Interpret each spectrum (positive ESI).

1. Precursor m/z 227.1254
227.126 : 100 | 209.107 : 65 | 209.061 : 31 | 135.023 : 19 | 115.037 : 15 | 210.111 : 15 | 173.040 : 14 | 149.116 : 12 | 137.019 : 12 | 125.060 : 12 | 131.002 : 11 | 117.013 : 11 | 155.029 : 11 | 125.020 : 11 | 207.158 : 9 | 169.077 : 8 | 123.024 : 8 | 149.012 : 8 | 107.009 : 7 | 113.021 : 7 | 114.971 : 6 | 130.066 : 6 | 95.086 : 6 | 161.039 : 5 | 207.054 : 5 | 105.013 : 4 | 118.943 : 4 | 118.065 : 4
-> Small ions: 130.066 C9H8N+, 118.065 C8H8N+. Retention time: 510 s.

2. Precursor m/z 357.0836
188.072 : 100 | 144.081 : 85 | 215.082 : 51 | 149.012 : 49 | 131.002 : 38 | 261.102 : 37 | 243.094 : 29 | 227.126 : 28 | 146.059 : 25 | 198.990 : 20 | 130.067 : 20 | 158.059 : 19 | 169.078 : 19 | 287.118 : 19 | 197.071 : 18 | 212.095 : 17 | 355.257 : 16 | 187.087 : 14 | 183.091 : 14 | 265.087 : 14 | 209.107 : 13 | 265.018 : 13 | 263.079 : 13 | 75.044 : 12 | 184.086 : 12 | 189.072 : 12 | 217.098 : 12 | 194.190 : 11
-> Small ions: 144.081 C10H10N+, 75.044 C3H7O2+. Retention time: 509 s.

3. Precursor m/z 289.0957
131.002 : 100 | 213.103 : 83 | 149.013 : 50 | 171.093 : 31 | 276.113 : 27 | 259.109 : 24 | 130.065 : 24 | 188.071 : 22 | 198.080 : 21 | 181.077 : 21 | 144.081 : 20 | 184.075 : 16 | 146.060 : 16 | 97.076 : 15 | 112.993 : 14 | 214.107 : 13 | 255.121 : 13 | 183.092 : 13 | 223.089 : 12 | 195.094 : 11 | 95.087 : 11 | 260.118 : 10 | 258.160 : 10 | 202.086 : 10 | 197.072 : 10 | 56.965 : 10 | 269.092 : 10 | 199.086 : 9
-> Small ions: 171.093 C11H11N2+, 144.081 C10H10N+, 130.065 C9H8N+, 97.076 C5H9N2+. Commonly read as 130.065 (indole methylene), though other structures fit. Retention time: 516 s.

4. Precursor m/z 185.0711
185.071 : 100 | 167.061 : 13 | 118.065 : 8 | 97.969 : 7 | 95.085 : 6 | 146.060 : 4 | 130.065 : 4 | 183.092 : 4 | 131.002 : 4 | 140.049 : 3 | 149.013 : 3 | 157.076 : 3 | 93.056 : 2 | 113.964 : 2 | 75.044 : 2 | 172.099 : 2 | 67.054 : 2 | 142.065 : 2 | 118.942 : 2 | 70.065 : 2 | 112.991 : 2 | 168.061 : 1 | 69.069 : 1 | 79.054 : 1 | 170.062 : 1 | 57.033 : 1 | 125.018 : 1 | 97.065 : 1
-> Precursor loses H2O to 167.061, CO to 157.076, HNCO to 142.065, CH3NO to 140.049. C11H9N2O+; most likely C11H8N2O as [M+H]+. No structure assigned. Retention time: 515 s.

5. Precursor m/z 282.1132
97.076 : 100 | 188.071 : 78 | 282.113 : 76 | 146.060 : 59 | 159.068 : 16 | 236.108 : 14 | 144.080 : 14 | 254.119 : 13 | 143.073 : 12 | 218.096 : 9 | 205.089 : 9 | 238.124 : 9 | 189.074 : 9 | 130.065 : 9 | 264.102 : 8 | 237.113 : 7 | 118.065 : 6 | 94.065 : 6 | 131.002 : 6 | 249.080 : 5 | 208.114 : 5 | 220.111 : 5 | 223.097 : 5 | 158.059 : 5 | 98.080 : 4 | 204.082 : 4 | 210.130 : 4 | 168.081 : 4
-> Precursor loses CO to 254.119, CH2O2 to 236.108. Small ions: 118.065 C8H8N+, 97.076 C5H9N2+, 94.065 C6H8N+. Retention time: 517 s.

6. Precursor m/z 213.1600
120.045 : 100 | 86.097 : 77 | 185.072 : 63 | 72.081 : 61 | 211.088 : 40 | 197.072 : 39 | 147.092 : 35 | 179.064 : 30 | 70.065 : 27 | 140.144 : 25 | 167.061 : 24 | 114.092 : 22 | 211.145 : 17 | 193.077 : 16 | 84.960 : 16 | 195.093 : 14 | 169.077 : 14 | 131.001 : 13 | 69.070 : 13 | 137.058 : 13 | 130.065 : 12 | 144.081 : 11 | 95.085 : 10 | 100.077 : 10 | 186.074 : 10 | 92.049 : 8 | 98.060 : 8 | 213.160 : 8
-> Best ion formula, uncertain: C11H21N2O2+. A better scan would help confirm this. Some main peaks are unassigned, so the spectrum may be mixed. Retention time: 518 s.

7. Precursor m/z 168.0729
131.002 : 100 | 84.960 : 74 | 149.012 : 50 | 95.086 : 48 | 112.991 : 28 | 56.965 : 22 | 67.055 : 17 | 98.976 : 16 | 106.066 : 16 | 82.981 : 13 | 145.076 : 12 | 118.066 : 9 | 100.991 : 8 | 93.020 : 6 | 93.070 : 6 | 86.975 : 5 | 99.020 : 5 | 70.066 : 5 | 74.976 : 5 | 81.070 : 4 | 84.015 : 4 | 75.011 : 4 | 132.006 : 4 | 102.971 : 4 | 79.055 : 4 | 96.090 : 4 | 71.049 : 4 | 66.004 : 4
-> Small ions: 95.086 C7H11+, 93.070 C7H9+. Retention time: 512 s.

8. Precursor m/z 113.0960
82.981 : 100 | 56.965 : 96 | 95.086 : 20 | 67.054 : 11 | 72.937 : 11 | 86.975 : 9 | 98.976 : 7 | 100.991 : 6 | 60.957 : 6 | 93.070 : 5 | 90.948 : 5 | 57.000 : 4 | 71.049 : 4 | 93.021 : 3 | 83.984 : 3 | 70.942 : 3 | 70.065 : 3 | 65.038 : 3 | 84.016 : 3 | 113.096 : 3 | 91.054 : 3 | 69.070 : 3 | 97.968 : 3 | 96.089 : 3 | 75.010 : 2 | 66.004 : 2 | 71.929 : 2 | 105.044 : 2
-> Precursor loses H2O to 95.086, C2H6O to 67.054. C7H13O+; most likely C7H12O as [M+H]+. No structure assigned. Some main peaks are unassigned, so the spectrum may be mixed. Retention time: 514 s.

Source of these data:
Acquired on: maXis
Preparation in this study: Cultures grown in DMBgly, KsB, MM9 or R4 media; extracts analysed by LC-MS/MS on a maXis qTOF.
Sample metadata: medium: DMBgly; run type: medium control
Data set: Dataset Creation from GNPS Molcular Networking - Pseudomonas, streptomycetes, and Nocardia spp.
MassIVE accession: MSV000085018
